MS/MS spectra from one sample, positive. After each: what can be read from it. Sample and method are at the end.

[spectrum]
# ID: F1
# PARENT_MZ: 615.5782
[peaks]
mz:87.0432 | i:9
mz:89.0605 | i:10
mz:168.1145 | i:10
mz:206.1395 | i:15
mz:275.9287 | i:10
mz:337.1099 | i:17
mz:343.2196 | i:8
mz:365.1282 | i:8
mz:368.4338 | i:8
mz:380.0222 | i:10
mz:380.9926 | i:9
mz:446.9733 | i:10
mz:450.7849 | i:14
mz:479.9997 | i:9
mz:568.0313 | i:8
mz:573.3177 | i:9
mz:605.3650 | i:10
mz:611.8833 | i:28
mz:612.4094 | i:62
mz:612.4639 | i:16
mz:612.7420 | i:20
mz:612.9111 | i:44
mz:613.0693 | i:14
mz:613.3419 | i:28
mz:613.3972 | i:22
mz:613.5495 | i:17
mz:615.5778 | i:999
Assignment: Tentative composition C38H76N2NaO2+. This ion alone may not settle the call. RT = 10.8 min

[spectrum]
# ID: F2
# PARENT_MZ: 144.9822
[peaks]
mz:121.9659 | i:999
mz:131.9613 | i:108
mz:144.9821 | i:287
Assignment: Likely inorganic or metal-containing ion. RT = 11.0 min

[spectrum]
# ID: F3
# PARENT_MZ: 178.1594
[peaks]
mz:120.0815 | i:9 | id:C8H10N+ (loss of C4H10)
mz:124.0835 | i:7
mz:126.0630 | i:9
mz:133.0856 | i:6
mz:134.0902 | i:13
mz:135.1039 | i:17 | id:C9H13N+•
mz:148.0880 | i:8
mz:148.1116 | i:6 | id:C10H14N+ (loss of C2H6)
mz:149.1195 | i:153 | id:C10H15N+•
mz:150.1270 | i:19 | id:C10H16N+ (loss of C2H4)
mz:153.9369 | i:8
mz:163.1280 | i:8
mz:178.1597 | i:999 | id:C12H20N+ (precursor)
Assignment: Likely formula C12H19N ([M+H]+, ion C12H20N+). RT = 11.0 min

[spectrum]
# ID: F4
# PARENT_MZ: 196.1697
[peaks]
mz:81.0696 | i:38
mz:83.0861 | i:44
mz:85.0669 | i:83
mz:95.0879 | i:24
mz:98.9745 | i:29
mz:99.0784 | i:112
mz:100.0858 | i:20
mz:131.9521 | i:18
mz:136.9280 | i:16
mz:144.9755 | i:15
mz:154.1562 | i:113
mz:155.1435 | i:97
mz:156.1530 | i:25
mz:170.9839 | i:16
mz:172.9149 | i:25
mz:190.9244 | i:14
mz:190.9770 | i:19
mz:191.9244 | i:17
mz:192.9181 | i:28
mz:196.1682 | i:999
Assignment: Ion formula C12H22NO+; adduct and structure open. A better scan would help confirm this. RT = 11.0 min

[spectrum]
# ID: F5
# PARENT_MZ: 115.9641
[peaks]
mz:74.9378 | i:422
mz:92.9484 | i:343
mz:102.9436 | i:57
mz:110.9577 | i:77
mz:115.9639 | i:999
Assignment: Likely inorganic or metal-containing ion. RT = 11.1 min

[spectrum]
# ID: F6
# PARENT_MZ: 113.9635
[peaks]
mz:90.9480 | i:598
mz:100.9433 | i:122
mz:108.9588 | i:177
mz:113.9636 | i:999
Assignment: Likely inorganic or metal-containing ion. RT = 11.1 min

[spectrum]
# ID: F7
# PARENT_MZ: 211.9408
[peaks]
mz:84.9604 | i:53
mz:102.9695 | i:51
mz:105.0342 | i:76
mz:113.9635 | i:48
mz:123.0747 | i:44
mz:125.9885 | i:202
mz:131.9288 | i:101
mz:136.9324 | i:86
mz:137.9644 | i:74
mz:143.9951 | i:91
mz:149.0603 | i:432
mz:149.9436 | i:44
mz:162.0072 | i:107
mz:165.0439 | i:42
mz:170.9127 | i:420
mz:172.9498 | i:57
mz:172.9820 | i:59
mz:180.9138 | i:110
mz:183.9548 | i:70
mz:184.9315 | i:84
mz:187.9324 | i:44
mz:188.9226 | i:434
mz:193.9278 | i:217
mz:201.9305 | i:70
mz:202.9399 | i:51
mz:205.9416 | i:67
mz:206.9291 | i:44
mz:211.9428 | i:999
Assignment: Likely inorganic or metal-containing ion. RT = 11.2 min

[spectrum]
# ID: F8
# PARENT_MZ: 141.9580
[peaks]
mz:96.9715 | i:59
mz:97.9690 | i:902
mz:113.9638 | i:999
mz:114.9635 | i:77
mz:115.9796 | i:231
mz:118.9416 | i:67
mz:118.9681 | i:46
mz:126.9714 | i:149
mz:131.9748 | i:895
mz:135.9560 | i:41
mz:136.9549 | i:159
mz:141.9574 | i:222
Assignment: Likely inorganic or metal-containing ion. RT = 11.2 min

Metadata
Organism or sample type: Homo sapiens
Mass spectrometer: maXis
Study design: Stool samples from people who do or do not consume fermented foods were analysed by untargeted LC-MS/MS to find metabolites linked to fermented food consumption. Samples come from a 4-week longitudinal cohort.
This injection: material: feces
Title: Danone fermentation study
Keywords: fecal, fermentation, fermented foods
